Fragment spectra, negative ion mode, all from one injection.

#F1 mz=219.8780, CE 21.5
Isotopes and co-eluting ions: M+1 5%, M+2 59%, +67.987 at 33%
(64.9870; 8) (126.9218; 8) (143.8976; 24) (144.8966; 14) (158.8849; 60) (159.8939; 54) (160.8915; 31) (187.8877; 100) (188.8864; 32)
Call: Reads as inorganic or metal-containing ion. It comes off at 24.8 min.

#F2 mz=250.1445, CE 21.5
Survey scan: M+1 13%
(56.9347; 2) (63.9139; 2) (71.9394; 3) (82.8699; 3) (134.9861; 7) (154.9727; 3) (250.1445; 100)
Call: Reads as inorganic or metal-containing ion. This scan alone may not settle the call. It comes off at 24.8 min.

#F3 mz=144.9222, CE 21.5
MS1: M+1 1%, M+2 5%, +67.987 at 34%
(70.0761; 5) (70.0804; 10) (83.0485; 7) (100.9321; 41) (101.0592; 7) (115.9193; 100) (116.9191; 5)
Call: Reads as inorganic or metal-containing ion. It comes off at 24.9 min.

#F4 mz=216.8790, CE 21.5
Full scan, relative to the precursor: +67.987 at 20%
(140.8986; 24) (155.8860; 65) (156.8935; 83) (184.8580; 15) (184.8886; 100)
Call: Reads as inorganic or metal-containing ion. It comes off at 24.9 min.

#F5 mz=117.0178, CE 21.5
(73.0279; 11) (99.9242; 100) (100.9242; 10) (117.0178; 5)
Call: Reads as inorganic or metal-containing ion. The spectrum may be mixed. It comes off at 24.9 min.

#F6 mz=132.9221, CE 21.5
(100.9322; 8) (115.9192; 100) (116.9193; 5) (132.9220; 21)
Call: Reads as inorganic or metal-containing ion. This scan alone may not settle the call. It comes off at 24.9 min.

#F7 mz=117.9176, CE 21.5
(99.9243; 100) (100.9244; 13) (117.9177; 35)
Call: Reads as inorganic or metal-containing ion. This scan alone may not settle the call. The spectrum may be mixed. It comes off at 24.9 min.

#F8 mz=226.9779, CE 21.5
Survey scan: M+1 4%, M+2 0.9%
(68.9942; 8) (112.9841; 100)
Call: Reads as inorganic or metal-containing ion. This scan alone may not settle the call. It comes off at 24.9 min.

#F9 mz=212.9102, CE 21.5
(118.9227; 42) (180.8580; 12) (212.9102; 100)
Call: Reads as inorganic or metal-containing ion. It comes off at 24.9 min.

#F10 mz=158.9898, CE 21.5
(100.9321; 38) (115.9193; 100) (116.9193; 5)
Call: Reads as inorganic or metal-containing ion. The spectrum may be mixed. It comes off at 24.9 min.

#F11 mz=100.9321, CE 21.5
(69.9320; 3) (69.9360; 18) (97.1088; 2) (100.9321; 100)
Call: Reads as inorganic or metal-containing ion. This scan alone may not settle the call. It comes off at 24.9 min.

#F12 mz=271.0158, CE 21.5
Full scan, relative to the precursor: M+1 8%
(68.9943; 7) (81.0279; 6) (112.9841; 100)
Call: Reads as inorganic or metal-containing ion. This scan alone may not settle the call. It comes off at 24.9 min.

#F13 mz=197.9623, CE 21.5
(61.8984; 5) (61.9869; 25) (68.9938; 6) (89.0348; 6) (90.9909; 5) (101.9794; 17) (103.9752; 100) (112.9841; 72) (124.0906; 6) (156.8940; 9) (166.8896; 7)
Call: Reads as inorganic or metal-containing ion. It comes off at 24.9 min.

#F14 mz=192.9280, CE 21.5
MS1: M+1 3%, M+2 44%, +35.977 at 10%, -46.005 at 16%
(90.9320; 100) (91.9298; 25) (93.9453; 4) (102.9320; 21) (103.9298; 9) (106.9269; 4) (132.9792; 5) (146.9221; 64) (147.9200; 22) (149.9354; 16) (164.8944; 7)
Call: Reads as inorganic or metal-containing ion. It comes off at 24.9 min.

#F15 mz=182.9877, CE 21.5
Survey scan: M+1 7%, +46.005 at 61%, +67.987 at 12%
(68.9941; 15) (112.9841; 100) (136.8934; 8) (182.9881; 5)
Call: Reads as inorganic or metal-containing ion. It comes off at 24.9 min.

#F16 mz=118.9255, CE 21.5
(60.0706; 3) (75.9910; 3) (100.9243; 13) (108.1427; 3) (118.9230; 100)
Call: Reads as inorganic or metal-containing ion. This scan alone may not settle the call. The spectrum may be mixed. It comes off at 24.9 min.

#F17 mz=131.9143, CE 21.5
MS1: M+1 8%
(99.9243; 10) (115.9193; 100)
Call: Reads as inorganic or metal-containing ion. It comes off at 24.9 min.

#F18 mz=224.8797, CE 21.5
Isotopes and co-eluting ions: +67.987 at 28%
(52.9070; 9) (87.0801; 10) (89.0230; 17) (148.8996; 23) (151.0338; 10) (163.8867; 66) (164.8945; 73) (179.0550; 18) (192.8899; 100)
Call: Reads as inorganic or metal-containing ion. It comes off at 24.9 min.

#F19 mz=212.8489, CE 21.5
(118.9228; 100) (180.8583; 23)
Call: Reads as inorganic or metal-containing ion. The spectrum may be mixed. It comes off at 24.9 min.

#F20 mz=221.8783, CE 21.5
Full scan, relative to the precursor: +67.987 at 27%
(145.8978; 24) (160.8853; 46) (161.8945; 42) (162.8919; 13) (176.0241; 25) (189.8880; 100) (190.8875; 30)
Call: Reads as inorganic or metal-containing ion. It comes off at 24.9 min.

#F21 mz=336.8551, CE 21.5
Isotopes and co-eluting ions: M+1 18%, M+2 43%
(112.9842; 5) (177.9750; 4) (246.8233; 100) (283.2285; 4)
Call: Reads as inorganic or metal-containing ion. It comes off at 24.9 min.

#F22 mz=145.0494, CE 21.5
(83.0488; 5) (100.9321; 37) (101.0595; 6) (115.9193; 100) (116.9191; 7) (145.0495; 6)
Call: Reads as inorganic or metal-containing ion. The spectrum may be mixed. It comes off at 24.9 min.

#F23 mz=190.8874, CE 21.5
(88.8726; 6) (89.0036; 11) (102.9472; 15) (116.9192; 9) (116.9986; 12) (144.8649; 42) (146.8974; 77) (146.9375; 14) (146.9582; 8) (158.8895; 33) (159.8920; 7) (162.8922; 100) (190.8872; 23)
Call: Reads as inorganic or metal-containing ion. The spectrum may be mixed. It comes off at 24.9 min.

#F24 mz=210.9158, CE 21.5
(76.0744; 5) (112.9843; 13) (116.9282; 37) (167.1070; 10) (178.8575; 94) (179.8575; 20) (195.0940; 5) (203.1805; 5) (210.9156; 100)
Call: Reads as inorganic or metal-containing ion. It comes off at 24.9 min.

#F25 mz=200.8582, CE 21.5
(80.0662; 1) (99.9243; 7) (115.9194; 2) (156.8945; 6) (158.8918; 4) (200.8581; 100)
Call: Reads as inorganic or metal-containing ion. The spectrum may be mixed. It comes off at 24.9 min.

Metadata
Source: Solanum lycopersicum
Acquired on: Thermo Q Exactive Plus Orbitrap
Material: roots
Method: C30 reversed phase, negative mode
Treatment: hypoxia (48 h waterlogging)
Strain: Moneymaker
Extract: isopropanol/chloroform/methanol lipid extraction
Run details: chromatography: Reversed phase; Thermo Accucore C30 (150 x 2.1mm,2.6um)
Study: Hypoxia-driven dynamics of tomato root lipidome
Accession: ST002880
